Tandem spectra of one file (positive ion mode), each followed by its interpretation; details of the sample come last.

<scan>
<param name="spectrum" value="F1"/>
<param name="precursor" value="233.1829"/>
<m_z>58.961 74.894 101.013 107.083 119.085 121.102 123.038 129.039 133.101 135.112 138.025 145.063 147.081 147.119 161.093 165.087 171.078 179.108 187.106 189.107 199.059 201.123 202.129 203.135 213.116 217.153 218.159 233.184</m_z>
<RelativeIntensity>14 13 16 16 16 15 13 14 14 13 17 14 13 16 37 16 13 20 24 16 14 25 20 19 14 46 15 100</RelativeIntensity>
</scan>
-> Formula: undetermined. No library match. It comes off at 426 s.

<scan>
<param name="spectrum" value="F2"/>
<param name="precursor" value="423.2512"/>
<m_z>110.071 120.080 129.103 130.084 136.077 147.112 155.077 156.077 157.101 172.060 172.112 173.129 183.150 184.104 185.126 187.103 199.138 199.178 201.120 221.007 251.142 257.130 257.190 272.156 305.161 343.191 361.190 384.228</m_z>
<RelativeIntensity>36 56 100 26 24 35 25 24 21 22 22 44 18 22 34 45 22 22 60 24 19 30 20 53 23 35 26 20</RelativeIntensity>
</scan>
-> Fragments with one fitting formula: 172.112 C12H14N+, 157.101 C12H13+, 129.103 C6H13N2O+. Formula: undetermined. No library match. It comes off at 159 s.

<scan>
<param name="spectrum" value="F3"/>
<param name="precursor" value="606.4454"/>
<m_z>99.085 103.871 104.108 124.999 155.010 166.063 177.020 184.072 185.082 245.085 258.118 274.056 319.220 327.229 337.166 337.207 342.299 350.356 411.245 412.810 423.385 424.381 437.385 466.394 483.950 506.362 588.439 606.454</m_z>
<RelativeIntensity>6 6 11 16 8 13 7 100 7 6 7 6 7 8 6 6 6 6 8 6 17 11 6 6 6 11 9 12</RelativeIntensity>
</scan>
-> Likely the lipid LPC 24:1 (C32H64NO7P, [M+H]+). It comes off at 535 s.
Peak formulas, by exact mass: 124.999 C2H6O4P+ | 155.010 C3H8O5P+ | 166.063 C5H13NO3P+ | 184.072 C5H15NO4P+ | 185.082 C9H13O4+ | 342.299 C20H40NO3+ | 506.362 C26H53NO6P+ | 588.439 C32H63NO6P+ loss of H2O | 606.454 C32H65NO7P+ (precursor)

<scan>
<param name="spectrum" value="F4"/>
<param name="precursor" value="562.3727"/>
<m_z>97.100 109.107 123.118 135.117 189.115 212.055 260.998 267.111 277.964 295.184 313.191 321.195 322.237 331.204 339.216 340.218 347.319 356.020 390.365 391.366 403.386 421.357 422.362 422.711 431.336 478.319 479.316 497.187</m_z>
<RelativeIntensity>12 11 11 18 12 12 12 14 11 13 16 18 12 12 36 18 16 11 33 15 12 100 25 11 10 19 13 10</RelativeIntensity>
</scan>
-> Fragments with one fitting formula: 135.117 C10H15+, 123.118 C9H15+, 97.100 C7H13+. Formula: undetermined. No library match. It comes off at 487 s.

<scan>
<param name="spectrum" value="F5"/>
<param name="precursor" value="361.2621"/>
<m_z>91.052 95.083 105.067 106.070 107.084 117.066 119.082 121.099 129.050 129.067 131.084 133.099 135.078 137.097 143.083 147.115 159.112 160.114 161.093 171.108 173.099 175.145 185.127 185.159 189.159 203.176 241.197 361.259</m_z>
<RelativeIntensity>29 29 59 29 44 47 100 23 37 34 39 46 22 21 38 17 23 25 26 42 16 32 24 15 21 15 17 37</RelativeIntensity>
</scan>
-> Fragments with one fitting formula: 137.097 C9H13O+. Formula: undetermined. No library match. It comes off at 461 s.

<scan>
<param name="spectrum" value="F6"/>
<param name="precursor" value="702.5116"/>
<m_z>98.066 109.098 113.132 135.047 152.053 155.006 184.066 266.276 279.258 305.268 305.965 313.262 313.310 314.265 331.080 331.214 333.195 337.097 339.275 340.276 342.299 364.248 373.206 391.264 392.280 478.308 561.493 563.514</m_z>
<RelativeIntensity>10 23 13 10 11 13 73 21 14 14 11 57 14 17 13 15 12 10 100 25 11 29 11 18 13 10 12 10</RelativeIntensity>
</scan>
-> Losses from the precursor: C2H8NO4P to 561.493. Fragments with one fitting formula: 113.132 C8H17+. Formula: undetermined. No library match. It comes off at 439 s.

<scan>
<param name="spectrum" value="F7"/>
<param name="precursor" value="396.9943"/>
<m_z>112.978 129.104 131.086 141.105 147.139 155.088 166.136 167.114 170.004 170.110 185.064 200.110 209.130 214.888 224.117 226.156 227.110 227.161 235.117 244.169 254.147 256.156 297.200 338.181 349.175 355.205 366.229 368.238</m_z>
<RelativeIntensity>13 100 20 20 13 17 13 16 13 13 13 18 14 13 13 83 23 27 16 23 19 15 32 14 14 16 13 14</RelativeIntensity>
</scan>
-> Fragments with one fitting formula: 147.139 C8H19O2+, 131.086 C10H11+. Formula: undetermined. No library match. It comes off at 135 s.

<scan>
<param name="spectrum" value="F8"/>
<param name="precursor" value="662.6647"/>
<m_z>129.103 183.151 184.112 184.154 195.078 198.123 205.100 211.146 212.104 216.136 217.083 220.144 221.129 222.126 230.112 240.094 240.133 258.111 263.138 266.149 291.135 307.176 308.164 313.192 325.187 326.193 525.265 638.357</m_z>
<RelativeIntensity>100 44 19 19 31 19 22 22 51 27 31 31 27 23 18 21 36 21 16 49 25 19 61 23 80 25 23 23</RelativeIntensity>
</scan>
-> Fragments with one fitting formula: 129.103 C6H13N2O+. Formula: undetermined. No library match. It comes off at 142 s.

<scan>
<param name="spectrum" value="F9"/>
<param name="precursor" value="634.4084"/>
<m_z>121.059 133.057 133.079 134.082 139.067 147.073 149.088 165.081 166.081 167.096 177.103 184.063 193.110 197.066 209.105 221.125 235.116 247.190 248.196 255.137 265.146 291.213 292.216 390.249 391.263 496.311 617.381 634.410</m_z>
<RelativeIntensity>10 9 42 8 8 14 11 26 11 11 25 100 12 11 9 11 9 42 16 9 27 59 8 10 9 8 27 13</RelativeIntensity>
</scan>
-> Losses from the precursor: NH3 to 617.381. Formula: undetermined. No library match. It comes off at 408 s.

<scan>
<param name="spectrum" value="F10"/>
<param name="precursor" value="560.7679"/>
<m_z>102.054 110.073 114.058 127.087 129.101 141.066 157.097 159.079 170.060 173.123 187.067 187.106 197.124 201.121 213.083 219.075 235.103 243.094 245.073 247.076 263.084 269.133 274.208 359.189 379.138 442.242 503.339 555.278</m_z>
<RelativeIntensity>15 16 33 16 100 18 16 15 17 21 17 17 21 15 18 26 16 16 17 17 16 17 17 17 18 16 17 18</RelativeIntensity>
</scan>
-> Fragments with one fitting formula: 102.054 C4H8NO2+. Formula: undetermined. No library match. It comes off at 155 s.

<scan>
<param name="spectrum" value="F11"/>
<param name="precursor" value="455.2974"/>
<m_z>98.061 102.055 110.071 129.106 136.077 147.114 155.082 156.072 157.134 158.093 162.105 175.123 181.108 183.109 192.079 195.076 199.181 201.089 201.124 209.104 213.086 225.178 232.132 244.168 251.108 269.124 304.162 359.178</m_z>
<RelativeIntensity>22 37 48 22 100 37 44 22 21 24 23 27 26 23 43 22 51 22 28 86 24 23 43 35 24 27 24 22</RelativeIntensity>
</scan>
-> Fragments with one fitting formula: 157.134 C8H17N2O+, 102.055 C4H8NO2+, 98.061 C5H8NO+. Formula: undetermined. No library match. It comes off at 144 s.

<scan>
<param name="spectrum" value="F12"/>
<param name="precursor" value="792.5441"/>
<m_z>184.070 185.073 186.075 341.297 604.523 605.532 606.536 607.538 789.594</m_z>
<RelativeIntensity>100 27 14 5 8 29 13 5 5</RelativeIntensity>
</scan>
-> Best ion formula, uncertain: C43H80NNaO8P+. This ion alone may not settle the call. It comes off at 529 s.

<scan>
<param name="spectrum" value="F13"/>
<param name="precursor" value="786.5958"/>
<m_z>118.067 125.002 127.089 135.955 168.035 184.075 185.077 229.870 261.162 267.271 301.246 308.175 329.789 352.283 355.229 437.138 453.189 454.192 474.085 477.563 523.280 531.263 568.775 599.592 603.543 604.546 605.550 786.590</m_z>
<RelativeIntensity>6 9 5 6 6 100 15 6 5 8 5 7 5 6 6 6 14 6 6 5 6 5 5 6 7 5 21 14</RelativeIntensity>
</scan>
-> Best ion formula, uncertain: C44H85NO8P+. It comes off at 283 s.
Peak formulas, by exact mass: 184.075 C12H10NO+ | 352.283 C21H38NO3+ | 605.550 C39H73O4+ | 786.590 C44H85NO8P+ (precursor)

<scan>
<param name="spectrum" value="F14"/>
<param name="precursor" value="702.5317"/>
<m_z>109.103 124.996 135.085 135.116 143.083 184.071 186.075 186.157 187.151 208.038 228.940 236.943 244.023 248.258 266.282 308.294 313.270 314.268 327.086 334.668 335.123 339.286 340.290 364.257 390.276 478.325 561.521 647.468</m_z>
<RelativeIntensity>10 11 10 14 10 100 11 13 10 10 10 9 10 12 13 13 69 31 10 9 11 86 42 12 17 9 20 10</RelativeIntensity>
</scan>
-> Fragments with one fitting formula: 135.116 C10H15+. Formula: undetermined. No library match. It comes off at 443 s.

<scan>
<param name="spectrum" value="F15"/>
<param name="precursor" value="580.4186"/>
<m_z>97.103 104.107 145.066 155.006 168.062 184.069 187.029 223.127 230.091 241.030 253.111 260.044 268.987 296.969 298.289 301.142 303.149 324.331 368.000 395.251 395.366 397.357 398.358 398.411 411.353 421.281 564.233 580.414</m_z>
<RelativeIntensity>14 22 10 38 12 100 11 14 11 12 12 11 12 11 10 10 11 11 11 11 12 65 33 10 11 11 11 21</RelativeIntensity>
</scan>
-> Fragments with one fitting formula: 104.107 C5H14NO+. Possible markers: 104.107 (choline). Formula: undetermined. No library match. It comes off at 527 s.

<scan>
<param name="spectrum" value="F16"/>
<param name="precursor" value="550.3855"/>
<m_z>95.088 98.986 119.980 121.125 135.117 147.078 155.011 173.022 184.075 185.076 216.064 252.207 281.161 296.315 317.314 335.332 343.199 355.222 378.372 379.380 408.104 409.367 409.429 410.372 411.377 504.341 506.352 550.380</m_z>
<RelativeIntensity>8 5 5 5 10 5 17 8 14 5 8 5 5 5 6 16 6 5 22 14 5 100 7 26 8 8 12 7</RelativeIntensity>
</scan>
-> Best ion formula, uncertain: C28H57NO7P+. Likely class: Glycerophospholipids. It comes off at 496 s.
Peak formulas, by exact mass: 135.117 C10H15+ | 184.075 C12H10NO+ | 335.332 C23H43O+ | 355.222 C16H36O6P+ | 378.372 C25H48NO+ | 409.367 C26H49O3+ | 504.341 C26H51NO6P+ loss of C2H6O | 550.380 C28H57NO7P+ (precursor)

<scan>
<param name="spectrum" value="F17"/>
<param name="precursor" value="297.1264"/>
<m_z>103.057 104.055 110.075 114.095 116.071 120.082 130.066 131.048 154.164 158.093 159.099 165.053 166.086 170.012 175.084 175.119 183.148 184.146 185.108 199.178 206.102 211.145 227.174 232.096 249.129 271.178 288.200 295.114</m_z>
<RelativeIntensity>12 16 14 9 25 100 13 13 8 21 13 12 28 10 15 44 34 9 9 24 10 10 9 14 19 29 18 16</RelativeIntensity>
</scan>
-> Fragments with one fitting formula: 130.066 C9H8N+, 116.071 C5H10NO2+. Candidate ion formulas, none certain: C14H21N2O3S+, score 0.09. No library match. It comes off at 150 s.

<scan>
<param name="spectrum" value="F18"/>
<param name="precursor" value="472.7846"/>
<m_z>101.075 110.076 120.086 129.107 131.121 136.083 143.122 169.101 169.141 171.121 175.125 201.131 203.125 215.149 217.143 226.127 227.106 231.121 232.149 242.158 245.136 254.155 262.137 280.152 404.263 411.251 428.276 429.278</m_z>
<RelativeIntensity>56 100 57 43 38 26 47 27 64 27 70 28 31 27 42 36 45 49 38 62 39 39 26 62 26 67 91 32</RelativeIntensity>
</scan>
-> Fragments with one fitting formula: 169.101 C13H13+. Formula: undetermined. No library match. It comes off at 161 s.

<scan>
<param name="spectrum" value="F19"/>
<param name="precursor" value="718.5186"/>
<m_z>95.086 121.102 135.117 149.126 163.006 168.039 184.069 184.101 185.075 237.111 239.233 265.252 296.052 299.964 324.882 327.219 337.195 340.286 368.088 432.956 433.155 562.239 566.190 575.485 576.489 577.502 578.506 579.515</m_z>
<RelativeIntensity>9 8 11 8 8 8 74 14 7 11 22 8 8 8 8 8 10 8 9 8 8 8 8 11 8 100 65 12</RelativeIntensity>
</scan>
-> Fragments with one fitting formula: 168.039 C6H6N3O3+, 135.117 C10H15+, 121.102 C9H13+, 95.086 C7H11+. Formula: undetermined. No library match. It comes off at 527 s.

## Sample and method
Sample origin: Homo sapiens
MS platform: maXis
Material: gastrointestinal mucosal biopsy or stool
Method: organic extract, maXis
Project: Human dataset
